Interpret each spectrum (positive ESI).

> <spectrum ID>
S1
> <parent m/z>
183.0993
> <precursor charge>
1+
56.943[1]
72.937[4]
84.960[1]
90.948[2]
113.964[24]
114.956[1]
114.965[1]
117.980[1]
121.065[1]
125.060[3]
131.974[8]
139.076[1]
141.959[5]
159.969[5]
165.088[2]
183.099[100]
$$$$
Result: Likely inorganic or metal-containing ion. Retention time: 0.8 min.

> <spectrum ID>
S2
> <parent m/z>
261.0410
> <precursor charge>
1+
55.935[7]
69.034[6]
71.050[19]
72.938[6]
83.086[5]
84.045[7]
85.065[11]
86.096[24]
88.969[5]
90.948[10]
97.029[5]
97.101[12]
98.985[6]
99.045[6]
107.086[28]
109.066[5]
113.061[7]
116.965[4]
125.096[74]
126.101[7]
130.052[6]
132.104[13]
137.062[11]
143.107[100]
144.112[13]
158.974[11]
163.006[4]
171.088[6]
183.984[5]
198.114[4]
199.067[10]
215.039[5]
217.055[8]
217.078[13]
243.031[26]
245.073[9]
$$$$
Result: Losses from the precursor: H2O to 243.031. Low-mass fragments fit 107.086 C8H11+, 84.045 C4H6NO+, 69.034 C4H5O+. Retention time: 0.8 min.

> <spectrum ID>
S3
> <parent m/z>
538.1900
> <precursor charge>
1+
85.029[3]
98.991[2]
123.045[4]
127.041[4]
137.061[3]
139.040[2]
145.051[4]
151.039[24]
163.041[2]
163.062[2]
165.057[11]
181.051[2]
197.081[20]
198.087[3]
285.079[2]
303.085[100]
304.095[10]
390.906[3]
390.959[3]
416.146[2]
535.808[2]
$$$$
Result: Candidate ion formulas, none certain: C25H32NO12+ (87% of fragment height). Retention time: 0.8 min.

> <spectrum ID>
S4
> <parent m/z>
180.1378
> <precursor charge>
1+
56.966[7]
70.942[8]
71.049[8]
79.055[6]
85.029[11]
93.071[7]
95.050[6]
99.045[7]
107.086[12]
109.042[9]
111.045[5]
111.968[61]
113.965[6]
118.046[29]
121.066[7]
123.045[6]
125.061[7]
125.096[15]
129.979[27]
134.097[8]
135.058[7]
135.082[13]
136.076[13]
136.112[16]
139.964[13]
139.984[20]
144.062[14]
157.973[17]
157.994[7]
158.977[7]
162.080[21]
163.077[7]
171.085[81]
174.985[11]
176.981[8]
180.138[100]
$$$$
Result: Tentative composition C11H18NO+. Some main peaks are unassigned, so the spectrum may be mixed. Retention time: 0.8 min.

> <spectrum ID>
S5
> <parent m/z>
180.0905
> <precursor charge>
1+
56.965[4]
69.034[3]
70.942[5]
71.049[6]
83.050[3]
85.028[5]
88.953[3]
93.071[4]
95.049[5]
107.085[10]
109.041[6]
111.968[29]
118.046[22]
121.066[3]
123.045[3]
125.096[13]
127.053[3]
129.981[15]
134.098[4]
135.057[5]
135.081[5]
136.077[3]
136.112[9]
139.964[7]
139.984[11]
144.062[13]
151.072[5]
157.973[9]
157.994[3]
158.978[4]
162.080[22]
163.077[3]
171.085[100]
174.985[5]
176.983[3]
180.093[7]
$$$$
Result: Losses from the precursor: H2O to 162.080. Low-mass fragments fit 107.085 C8H11+. Retention time: 0.8 min.

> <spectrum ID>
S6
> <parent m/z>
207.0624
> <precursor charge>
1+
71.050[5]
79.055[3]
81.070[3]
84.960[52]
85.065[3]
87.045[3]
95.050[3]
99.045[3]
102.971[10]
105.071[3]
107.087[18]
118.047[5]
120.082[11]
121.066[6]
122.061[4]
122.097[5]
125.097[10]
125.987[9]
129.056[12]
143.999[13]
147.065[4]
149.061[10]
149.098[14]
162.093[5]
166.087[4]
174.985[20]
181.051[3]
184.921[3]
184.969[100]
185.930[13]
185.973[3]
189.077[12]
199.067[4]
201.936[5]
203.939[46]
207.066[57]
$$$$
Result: Low-mass fragments fit 121.066 C8H9O+, 107.087 C8H11+. Retention time: 0.8 min.

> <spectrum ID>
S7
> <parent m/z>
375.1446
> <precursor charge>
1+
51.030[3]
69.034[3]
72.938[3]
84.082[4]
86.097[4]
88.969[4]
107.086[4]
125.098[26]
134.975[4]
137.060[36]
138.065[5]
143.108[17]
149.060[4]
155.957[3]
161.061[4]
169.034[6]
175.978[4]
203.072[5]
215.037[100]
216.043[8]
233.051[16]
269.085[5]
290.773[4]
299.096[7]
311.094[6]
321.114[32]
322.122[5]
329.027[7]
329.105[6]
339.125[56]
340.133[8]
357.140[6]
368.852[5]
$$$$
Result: Losses from the precursor: 2 H2O to 339.125, 3 H2O to 321.114. Retention time: 0.8 min.

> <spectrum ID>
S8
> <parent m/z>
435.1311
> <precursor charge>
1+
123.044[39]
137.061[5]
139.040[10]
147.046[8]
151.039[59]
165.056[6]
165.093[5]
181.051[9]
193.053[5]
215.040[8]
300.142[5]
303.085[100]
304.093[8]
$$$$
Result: Likely formula C21H22O10 ([M+H]+, ion C21H23O10+). Retention time: 0.8 min.
Candidates for C21H22O10 [M+H]+, with the chance of each: OCC1OC2(Cc3c(cc(O)c4c3OC(c3ccc(O)c(O)c3)C(O)C4)O2)C(O)C1O, p=0.10 | Oc1ccc(C2Oc3c(c(O)cc4c3CC3(OCC(O)C(O)C3O)O4)CC2O)cc1O, p=0.08 | something else, p=0.82
Peak assignments: 123.044 C7H7O2+ | 137.061 C8H9O2+ | 139.040 C7H7O3+ | 151.039 C8H7O3+ | 181.051 C9H9O4+ | 215.040 C5H11O9+ | 303.085 C16H15O6+

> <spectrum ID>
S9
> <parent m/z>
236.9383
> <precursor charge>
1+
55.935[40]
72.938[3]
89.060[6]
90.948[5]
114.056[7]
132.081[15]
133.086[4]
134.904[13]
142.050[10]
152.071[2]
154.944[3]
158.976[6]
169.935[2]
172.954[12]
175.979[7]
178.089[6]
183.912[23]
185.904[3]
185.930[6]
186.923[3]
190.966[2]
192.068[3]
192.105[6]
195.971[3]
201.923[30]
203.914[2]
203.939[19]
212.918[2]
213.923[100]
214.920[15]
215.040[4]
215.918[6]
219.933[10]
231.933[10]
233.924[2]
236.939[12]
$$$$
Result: Likely inorganic or metal-containing ion. Retention time: 0.9 min.

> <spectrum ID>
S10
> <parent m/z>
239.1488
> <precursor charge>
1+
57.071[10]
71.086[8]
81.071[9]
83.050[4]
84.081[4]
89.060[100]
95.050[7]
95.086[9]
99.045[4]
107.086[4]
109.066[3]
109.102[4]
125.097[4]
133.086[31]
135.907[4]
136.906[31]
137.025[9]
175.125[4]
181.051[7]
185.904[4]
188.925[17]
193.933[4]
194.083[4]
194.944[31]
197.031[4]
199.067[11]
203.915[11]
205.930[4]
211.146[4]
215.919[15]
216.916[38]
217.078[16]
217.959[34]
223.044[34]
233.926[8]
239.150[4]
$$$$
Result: Composition C10H23O6+; not identified further. This scan alone may not settle the call. Some main peaks are unassigned, so the spectrum may be mixed. Retention time: 0.9 min.

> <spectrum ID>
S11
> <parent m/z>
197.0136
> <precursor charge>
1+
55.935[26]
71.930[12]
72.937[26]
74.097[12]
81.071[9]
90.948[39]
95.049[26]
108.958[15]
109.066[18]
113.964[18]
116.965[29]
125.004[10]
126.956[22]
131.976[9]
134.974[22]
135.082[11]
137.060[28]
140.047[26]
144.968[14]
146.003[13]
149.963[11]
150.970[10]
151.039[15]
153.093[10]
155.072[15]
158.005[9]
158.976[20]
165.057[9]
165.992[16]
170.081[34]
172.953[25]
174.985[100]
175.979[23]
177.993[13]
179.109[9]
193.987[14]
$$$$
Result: Likely inorganic or metal-containing ion. Retention time: 0.9 min.

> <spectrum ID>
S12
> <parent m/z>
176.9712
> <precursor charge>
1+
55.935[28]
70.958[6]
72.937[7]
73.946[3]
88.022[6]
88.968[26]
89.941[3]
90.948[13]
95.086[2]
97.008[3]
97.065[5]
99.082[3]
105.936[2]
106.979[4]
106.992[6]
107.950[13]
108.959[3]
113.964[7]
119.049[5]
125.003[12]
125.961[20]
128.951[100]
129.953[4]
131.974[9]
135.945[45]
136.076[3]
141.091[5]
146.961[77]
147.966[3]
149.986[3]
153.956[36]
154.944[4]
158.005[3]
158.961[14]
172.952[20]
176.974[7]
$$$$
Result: Likely inorganic or metal-containing ion. Retention time: 0.9 min.

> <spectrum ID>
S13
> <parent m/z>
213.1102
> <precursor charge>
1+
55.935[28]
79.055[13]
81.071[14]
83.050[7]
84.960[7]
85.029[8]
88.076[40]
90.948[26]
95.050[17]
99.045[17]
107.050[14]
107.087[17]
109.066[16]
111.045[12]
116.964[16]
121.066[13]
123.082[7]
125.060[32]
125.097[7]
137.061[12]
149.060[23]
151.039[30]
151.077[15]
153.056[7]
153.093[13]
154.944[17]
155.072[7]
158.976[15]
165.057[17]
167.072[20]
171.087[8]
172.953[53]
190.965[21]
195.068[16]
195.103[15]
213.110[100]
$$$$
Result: Low-mass fragments fit 88.076 C4H10NO+. Retention time: 0.9 min.

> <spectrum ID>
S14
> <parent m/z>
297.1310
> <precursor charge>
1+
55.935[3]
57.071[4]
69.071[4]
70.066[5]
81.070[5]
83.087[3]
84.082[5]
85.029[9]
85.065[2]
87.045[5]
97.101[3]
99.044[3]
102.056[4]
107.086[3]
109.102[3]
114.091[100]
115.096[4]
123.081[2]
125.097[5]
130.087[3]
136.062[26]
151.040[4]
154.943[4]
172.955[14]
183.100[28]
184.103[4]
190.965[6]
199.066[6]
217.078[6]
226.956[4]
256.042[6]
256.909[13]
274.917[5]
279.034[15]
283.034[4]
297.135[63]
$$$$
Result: Low-mass fragments fit 85.029 C4H5O2+, 70.066 C4H8N+. Retention time: 0.9 min.

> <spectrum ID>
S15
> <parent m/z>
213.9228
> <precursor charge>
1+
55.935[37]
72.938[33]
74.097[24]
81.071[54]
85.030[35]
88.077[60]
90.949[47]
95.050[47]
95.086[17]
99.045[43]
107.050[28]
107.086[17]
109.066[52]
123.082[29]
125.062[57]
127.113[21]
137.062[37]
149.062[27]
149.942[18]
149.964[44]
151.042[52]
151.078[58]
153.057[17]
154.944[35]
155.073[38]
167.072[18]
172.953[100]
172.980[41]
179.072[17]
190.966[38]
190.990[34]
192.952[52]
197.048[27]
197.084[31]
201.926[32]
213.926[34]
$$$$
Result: Likely inorganic or metal-containing ion. This scan alone may not settle the call. Retention time: 0.9 min.

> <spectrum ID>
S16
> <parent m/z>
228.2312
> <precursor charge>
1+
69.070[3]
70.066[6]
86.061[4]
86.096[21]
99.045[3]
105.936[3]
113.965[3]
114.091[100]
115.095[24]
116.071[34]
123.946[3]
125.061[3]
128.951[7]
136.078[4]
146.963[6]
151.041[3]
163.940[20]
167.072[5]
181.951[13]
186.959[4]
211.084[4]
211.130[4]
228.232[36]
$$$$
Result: Tentative composition C14H30NO+. Retention time: 0.9 min.
Peak assignments: 70.066 C4H8N+ | 86.096 C5H12N+ | 114.091 C6H12NO+ | 228.232 C14H30NO+ precursor

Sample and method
Sample origin: Homo sapiens
Mass spectrometer: Q Exactive
Preparation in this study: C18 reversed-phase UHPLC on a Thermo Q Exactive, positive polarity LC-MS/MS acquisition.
Method: C18 RP-UHPLC, positive mode, Q Exactive
Material: feces
Title: ONR HumanStudy
